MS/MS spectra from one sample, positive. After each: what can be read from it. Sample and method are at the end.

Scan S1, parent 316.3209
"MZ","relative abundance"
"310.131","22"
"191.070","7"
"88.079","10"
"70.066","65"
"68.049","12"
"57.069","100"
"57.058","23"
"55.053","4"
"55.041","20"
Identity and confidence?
[M+H]+ of C19H41NO2; a weak lead is 2-[2-hydroxyethyl(pentadecyl)amino]ethanol, CCCCCCCCCCCCCCCN(CCO)CCO or something close to it. Class: Organonitrogen compounds. Confidence 0.54. RT 2.3 min.
Peak formulas, by exact mass: 57.069 C4H9+; 68.049 C4H6N+; 70.066 C4H8N+
Chance of each structure for C19H41NO2 [M+H]+: 0.54 2-[2-hydroxyethyl(pentadecyl)amino]ethanol, CCCCCCCCCCCCCCCN(CCO)CCO; 0.46 not listed

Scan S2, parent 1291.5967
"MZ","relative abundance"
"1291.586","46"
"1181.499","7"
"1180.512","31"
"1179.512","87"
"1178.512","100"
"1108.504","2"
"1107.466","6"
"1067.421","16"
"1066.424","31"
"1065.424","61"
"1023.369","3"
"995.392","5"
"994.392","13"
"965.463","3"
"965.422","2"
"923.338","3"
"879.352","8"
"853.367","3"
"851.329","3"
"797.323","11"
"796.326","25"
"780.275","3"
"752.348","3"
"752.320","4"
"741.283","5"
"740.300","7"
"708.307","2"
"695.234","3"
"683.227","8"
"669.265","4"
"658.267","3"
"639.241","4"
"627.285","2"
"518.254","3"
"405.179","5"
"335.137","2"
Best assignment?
Tentative composition C62H84N12NaO17+. Class: Peptidomimetics. Confidence 0.62. RT 2.3 min.

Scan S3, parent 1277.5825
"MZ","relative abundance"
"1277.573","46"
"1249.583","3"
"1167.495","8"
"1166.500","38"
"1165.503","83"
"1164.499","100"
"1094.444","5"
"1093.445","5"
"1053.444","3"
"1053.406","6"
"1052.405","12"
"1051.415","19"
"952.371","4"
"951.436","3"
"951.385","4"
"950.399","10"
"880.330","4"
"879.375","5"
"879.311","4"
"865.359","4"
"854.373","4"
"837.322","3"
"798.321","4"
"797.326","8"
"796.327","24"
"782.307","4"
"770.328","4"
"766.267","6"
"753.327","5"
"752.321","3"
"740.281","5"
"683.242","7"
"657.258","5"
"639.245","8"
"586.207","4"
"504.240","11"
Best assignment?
Tentative composition C61H82N12NaO17+. Confidence 0.59. RT 2.3 min.

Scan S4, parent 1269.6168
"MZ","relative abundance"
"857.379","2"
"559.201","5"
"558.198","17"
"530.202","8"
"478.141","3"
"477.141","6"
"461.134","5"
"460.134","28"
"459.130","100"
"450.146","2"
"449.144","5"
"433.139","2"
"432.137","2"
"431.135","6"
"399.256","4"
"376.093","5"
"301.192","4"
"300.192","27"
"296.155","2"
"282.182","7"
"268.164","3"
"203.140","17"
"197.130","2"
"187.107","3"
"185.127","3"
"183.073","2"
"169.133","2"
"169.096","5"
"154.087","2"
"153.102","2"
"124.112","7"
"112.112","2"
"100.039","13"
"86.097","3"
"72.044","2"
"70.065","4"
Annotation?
Tentative composition C60H86N12NaO17+. This ion alone may not settle the call. Confidence 0.60. RT 2.3 min.
Peak formulas, by exact mass: 70.065 C4H8N+; 100.039 C4H6NO2+; 124.112 C8H14N+; 169.096 C8H13N2O2+

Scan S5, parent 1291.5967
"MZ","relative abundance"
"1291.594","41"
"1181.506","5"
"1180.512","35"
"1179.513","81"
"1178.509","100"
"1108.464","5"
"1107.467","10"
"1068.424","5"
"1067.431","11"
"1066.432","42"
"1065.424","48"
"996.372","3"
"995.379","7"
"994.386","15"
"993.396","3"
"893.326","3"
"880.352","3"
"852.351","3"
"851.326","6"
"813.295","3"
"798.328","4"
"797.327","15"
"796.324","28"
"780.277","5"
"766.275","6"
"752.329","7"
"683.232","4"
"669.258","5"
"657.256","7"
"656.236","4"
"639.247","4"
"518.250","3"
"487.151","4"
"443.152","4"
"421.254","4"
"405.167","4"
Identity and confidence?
Tentative composition C62H84N12NaO17+. Class: Peptidomimetics. Confidence 0.62. RT 2.3 min.

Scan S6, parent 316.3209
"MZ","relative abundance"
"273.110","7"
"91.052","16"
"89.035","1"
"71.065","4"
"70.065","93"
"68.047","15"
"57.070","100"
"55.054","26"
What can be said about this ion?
[M+H]+ of C19H41NO2; a weak lead is 2-[2-hydroxyethyl(pentadecyl)amino]ethanol, CCCCCCCCCCCCCCCN(CCO)CCO or something close to it. Class: Organonitrogen compounds. Confidence 0.55. RT 2.2 min.
Peak formulas, by exact mass: 55.054 C4H7+; 57.070 C4H9+; 70.065 C4H8N+
Chance of each structure for C19H41NO2 [M+H]+: 0.55 2-[2-hydroxyethyl(pentadecyl)amino]ethanol, CCCCCCCCCCCCCCCN(CCO)CCO; 0.45 not listed

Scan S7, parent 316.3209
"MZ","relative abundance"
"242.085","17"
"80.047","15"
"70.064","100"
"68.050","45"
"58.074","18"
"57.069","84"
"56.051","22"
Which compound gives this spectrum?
[M+H]+ of C19H41NO2; a weak lead is 2-[2-hydroxyethyl(pentadecyl)amino]ethanol, CCCCCCCCCCCCCCCN(CCO)CCO or something close to it. Class: Organonitrogen compounds. Confidence 0.54. RT 2.3 min.
Peak formulas, by exact mass: 56.051 C3H6N+; 57.069 C4H9+; 68.050 C4H6N+; 70.064 C4H8N+
Chance of each structure for C19H41NO2 [M+H]+: 0.54 2-[2-hydroxyethyl(pentadecyl)amino]ethanol, CCCCCCCCCCCCCCCN(CCO)CCO; 0.46 not listed

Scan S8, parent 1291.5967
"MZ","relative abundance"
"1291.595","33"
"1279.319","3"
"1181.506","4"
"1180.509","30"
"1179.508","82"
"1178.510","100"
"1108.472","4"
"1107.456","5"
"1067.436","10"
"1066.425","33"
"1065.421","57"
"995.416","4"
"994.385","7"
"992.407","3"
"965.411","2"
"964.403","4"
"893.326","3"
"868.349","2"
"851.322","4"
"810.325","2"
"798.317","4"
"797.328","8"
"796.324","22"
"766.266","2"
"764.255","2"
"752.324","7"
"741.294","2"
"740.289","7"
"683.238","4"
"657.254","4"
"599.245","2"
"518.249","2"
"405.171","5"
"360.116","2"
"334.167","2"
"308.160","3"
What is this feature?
Tentative composition C62H84N12NaO17+. Class: Peptidomimetics. Confidence 0.62. RT 2.3 min.

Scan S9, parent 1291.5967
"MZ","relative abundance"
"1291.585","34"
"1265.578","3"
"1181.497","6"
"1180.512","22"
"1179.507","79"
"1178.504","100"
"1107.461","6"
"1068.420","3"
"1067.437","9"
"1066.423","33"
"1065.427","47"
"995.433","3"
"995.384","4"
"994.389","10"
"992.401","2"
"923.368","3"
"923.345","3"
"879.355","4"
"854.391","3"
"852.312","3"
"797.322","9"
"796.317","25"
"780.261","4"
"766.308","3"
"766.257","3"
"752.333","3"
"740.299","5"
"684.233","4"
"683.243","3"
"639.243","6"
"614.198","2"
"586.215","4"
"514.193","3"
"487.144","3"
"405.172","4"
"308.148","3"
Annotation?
Tentative composition C62H84N12NaO17+. Class: Peptidomimetics. Confidence 0.62. RT 2.3 min.

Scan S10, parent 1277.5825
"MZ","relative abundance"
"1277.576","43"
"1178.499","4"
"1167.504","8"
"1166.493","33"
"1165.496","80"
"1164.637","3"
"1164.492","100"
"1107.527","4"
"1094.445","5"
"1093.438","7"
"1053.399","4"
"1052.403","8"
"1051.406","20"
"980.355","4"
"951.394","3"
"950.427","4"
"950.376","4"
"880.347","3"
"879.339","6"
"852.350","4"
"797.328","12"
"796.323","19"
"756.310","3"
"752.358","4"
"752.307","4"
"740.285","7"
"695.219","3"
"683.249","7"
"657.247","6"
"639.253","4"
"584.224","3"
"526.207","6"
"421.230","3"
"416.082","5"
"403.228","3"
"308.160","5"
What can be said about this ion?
Tentative composition C61H82N12NaO17+. Confidence 0.59. RT 2.2 min.

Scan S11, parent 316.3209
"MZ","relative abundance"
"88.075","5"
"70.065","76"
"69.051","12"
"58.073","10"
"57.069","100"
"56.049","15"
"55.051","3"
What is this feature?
[M+H]+ of C19H41NO2; a weak lead is 2-[2-hydroxyethyl(pentadecyl)amino]ethanol, CCCCCCCCCCCCCCCN(CCO)CCO or something close to it. Class: Organonitrogen compounds. Confidence 0.55. RT 2.3 min.
Peak formulas, by exact mass: 56.049 C3H6N+; 57.069 C4H9+; 70.065 C4H8N+; 88.075 C4H10NO+
Chance of each structure for C19H41NO2 [M+H]+: 0.55 2-[2-hydroxyethyl(pentadecyl)amino]ethanol, CCCCCCCCCCCCCCCN(CCO)CCO; 0.45 not listed

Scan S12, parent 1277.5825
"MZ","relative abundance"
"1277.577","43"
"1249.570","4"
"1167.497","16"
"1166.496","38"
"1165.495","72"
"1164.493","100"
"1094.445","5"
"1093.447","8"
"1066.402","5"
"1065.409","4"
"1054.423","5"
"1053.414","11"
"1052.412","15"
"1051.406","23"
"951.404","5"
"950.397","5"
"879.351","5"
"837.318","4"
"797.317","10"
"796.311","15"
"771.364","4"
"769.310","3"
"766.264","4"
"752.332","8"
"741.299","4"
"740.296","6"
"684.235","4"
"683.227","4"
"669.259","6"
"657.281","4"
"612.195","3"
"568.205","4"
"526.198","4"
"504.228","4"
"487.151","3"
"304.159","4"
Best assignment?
Tentative composition C61H82N12NaO17+. Confidence 0.59. RT 2.2 min.

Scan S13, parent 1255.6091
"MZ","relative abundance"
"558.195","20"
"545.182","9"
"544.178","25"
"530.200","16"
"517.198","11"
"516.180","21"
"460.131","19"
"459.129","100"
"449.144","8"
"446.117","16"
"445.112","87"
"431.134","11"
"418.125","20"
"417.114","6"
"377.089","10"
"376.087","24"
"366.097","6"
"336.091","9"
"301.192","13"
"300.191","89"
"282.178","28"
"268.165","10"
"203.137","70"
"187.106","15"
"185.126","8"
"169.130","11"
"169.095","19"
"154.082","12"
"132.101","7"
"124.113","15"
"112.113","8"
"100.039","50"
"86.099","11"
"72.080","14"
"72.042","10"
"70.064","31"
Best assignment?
Fragments with one fitting formula: 124.113 C8H14N+, 112.113 C7H14N+, 100.039 C4H6NO2+, 72.080 C4H10N+, 70.064 C4H8N+. No formula scored well. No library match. RT 2.3 min.

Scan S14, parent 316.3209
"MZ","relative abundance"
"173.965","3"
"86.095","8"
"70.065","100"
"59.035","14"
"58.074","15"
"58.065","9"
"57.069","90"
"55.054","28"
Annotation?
[M+H]+ of C19H41NO2; a weak lead is 2-[2-hydroxyethyl(pentadecyl)amino]ethanol, CCCCCCCCCCCCCCCN(CCO)CCO or something close to it. Class: Organonitrogen compounds. Confidence 0.54. RT 2.3 min.
Peak formulas, by exact mass: 55.054 C4H7+; 57.069 C4H9+; 58.065 C3H8N+; 70.065 C4H8N+; 86.095 C5H12N+
Chance of each structure for C19H41NO2 [M+H]+: 0.54 2-[2-hydroxyethyl(pentadecyl)amino]ethanol, CCCCCCCCCCCCCCCN(CCO)CCO; 0.46 not listed

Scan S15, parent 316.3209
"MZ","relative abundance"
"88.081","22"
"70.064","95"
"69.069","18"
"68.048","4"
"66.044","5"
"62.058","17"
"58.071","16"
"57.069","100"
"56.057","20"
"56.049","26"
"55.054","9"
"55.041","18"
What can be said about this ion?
[M+H]+ of C19H41NO2; a weak lead is 2-[2-hydroxyethyl(pentadecyl)amino]ethanol, CCCCCCCCCCCCCCCN(CCO)CCO or something close to it. Class: Organonitrogen compounds. Confidence 0.53. RT 2.3 min.
Peak formulas, by exact mass: 55.054 C4H7+; 56.049 C3H6N+; 57.069 C4H9+; 69.069 C5H9+; 70.064 C4H8N+
Chance of each structure for C19H41NO2 [M+H]+: 0.53 2-[2-hydroxyethyl(pentadecyl)amino]ethanol, CCCCCCCCCCCCCCCN(CCO)CCO; 0.47 not listed

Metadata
Organism: Antarctic bacteria
MS platform: Agilent QTOF
Study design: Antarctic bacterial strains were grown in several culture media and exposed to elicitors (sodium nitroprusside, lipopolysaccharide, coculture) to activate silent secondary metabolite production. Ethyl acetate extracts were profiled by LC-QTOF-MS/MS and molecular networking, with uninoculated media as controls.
Medium: IMA
Title: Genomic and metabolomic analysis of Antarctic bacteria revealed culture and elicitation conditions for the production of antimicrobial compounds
Keywords: Metabolome, Antarctic, Bacteria
